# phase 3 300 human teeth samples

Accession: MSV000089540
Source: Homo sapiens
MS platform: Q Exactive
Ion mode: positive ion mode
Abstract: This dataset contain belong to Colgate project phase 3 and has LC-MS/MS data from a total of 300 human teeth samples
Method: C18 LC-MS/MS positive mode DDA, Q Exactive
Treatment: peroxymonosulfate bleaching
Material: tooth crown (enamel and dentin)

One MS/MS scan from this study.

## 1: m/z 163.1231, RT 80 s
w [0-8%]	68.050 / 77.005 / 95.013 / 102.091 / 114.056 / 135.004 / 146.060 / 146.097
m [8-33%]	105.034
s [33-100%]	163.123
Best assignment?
Ion formula probably C10H15N2+. A better scan would help confirm this.
